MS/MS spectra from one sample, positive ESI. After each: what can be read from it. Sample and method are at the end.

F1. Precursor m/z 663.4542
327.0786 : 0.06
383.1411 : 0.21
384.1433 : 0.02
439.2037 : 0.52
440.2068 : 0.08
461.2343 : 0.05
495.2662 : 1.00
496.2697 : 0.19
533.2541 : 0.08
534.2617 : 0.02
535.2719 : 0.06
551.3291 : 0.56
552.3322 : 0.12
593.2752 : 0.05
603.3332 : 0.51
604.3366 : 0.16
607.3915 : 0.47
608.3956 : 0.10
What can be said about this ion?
Assigned ions: 551.3291 C34H48O4P+, 495.2662 C30H40O4P+, 439.2037 C26H32O4P+. [M+H]+ of C42H63O4P, probably Tris(2,4-di-tert-butylphenyl)phosphate, CC(C)(C)c1ccc(OP(=O)(Oc2ccc(C(C)(C)C)cc2C(C)(C)C)Oc2ccc(C(C)(C)C)cc2C(C)(C)C)c(C(C)(C)C)c1. (p = 0.81). RT = 5.5 min Energy setting: 30.
Chance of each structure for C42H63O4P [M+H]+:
  Tris(2,4-di-tert-butylphenyl)phosphate, CC(C)(C)c1ccc(OP(=O)(Oc2ccc(C(C)(C)C)cc2C(C)(C)C)Oc2ccc(C(C)(C)C)cc2C(C)(C)C)c(C(C)(C)C)c1 81%
  not listed 19%

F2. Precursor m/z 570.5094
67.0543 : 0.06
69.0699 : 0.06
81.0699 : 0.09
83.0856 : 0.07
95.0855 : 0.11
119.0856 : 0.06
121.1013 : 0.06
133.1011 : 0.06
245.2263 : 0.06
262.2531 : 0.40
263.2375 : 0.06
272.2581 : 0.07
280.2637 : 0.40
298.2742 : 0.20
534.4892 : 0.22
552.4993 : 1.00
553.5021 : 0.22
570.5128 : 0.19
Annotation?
Main product ions: 552.4993 C34H66NO4+, 262.2531 C18H32N+. Ion C34H68NO5+, likely [M+H]+ of C34H67NO5; structure open. (p = 0.97). RT = 5.6 min Energy setting: 30.

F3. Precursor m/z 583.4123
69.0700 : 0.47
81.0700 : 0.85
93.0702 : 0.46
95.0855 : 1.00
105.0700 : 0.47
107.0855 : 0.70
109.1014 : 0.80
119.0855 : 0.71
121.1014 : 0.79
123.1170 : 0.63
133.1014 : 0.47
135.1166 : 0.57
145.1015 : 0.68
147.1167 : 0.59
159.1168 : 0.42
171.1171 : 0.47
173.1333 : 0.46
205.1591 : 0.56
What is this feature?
Main product ions: 121.1014 C9H13+, 109.1014 C8H13+, 95.0855 C7H11+, 81.0700 C6H9+. Best ion formula, uncertain: C40H55O3+. (p = 0.57) The spectrum may be mixed. RT = 5.6 min Energy setting: 30.

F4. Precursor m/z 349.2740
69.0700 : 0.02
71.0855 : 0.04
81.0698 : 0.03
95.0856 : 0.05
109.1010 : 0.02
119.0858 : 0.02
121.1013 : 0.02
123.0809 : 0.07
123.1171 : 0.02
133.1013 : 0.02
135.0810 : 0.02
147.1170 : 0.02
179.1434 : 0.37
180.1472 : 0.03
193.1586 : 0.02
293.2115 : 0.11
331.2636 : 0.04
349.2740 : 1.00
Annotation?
Main product ions: 293.2115 C18H29O3+, 179.1434 C12H19O+. [M+H]+ of C22H36O3; a weak lead is 12,15-Epoxy-13,14-dimethyleicosa-10,12,14-trienoic acid, CCCCCc1oc(C=CCCCCCCCCC(=O)O)c(C)c1C or something close to it. (p = 0.51). RT = 5.7 min Energy setting: 30.
Chance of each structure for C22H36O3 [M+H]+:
  12,15-Epoxy-13,14-dimethyleicosa-10,12,14-trienoic acid, CCCCCc1oc(C=CCCCCCCCCC(=O)O)c(C)c1C 41%
  not listed 59%

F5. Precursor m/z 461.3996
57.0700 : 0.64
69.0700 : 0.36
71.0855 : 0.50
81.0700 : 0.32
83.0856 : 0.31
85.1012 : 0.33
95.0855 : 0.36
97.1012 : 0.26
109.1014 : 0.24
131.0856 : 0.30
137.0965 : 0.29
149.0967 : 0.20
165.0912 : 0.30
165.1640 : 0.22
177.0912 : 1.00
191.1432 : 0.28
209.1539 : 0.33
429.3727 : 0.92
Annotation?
Peaks explained: 429.3727 C29H49O2+, 177.0912 C11H13O2+, 57.0700 C4H9+. Best ion formula, uncertain: C30H53O3+. (p = 0.66). RT = 5.7 min Energy setting: 30.
Chance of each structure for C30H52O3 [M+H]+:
  COC12OC(C)(CCCC(C)CCCC(C)CCCC(C)C)CCC1=C(C)C(=O)C(C)=C2C 8%
  C=C1C(C)=C(C)C2(C(C)=O)OC(C)(CCCC(C)CCCC(C)CCCC(C)C)CCC12O 6%
  CCCC1=C(CCC(C)(O)CCCC(C)CCCC(C)CCCC(C)C)C(=O)C(C)=CC1=O 4%
  CCC(C)CCCC(C)CCCC(C)CCCC(C)(O)CCC1=C(C)C(=O)C(C)=C(C)C1=O 4%
  CC1=C(C)C(=O)C2(CCC(C)(C)CCCC(C)CCCC(C)CCCC(C)C)OC2(C)C1=O (in silico) 4%
  not listed 74%

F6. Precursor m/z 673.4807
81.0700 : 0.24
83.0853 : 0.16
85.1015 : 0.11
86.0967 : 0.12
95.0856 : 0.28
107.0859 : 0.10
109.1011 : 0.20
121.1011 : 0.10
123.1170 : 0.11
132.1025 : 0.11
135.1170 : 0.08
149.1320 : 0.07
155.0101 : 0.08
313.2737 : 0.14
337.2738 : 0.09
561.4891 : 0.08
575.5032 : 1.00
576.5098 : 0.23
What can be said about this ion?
Mass differences fit H3PO4 to 575.5032. Low-mass fragments fit 109.1011 C8H13+, 95.0856 C7H11+, 86.0967 C5H12N+, 83.0853 C6H11+, 81.0700 C6H9+. RT = 5.7 min Energy setting: 30.

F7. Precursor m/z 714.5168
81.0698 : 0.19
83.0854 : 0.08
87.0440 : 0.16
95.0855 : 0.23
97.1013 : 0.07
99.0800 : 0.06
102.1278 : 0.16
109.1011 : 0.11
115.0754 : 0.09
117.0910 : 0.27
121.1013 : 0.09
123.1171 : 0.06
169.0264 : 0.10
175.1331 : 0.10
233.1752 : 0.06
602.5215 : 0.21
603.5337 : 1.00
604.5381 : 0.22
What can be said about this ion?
Low-mass fragments fit 117.0910 C6H13O2+, 102.1278 C6H16N+, 95.0855 C7H11+, 87.0440 C4H7O2+, 81.0698 C6H9+. RT = 5.8 min Energy setting: 30.

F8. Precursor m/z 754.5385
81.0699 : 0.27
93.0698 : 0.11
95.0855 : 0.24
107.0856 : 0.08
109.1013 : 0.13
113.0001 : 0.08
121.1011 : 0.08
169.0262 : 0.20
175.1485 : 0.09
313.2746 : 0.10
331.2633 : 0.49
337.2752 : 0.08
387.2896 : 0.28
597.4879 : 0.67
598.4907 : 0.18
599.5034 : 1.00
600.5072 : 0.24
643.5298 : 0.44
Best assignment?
Fragment formulas: 643.5298 C41H71O5+, 599.5034 C39H67O4+, 597.4879 C39H65O4+, 387.2896 C25H39O3+, 331.2633 C22H35O2+, 81.0699 C6H9+. Likely the lipid PA 39:5 (C42H73O8P, [M+NH4]+). (p = 0.74). RT = 5.8 min Energy setting: 30.

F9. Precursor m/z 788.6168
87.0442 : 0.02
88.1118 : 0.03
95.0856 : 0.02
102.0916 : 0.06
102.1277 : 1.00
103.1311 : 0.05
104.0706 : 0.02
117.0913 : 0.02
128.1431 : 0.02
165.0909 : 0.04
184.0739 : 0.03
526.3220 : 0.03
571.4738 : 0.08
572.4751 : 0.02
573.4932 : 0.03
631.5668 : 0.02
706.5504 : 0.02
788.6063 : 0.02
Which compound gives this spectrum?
Low-mass fragments fit 102.1277 C6H16N+, 102.0916 C5H12NO+. RT = 5.9 min Energy setting: 30.

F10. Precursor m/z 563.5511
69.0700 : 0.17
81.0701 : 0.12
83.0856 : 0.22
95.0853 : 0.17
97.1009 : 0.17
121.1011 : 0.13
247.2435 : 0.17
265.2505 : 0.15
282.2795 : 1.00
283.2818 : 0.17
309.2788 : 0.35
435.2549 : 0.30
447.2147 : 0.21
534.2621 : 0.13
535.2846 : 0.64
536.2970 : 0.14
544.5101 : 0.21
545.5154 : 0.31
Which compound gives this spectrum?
Fragments: 309.2788 C20H37O2+, 282.2795 C18H36NO+. Best ion formula, uncertain: C36H71N2O2+. (p = 0.55) The spectrum may be mixed. RT = 5.9 min Energy setting: 30.

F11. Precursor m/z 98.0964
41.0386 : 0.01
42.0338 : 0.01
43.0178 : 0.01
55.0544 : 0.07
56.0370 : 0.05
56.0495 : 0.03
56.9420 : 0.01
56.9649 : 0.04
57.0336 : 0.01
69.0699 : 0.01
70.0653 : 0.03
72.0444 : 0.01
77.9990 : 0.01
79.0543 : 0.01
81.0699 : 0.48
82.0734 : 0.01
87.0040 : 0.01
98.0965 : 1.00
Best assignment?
Best ion formula, uncertain: C6H12N+. Possibly formed in the source. (p = 0.88). RT = 6.0 min Energy setting: 30.

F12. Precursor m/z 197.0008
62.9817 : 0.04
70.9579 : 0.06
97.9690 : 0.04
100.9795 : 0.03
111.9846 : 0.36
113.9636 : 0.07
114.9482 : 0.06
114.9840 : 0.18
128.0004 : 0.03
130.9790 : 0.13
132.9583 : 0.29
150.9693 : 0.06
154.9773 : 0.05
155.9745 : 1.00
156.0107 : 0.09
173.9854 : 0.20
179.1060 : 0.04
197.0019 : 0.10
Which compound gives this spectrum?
Reads as inorganic or metal-containing ion. (p = 0.80). RT = 6.0 min Energy setting: 30.

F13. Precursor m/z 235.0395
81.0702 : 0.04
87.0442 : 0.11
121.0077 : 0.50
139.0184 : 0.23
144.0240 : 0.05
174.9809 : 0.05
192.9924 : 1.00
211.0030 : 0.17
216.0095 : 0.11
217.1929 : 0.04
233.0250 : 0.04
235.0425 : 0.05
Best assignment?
Mass differences fit C3H6 to 192.9924. Low-mass fragments fit 87.0442 C4H7O2+. RT = 6.0 min Energy setting: 30.

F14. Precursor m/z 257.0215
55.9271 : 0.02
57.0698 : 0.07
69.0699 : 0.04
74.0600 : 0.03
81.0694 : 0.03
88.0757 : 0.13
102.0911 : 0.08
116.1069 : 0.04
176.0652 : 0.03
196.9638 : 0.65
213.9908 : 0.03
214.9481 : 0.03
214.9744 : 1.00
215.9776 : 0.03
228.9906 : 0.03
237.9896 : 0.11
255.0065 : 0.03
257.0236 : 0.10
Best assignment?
Mass differences fit C3H6 to 214.9744. RT = 6.0 min Energy setting: 30.

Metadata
Organism: Medicago sativa (alfalfa silage)
Acquired on: Thermo Orbitrap Exploris 120
Study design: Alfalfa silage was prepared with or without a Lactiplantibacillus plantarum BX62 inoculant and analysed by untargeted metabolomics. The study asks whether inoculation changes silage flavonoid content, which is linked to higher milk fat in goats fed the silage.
Sample: material: alfalfa silage; treatment: no inoculation (water spray control); method: positive mode; factor: No inoculation; chromatography: Reversed phase; Phenomenex Kinetex HILIC (50 x 2.1 mm, 2.6 μm)
Data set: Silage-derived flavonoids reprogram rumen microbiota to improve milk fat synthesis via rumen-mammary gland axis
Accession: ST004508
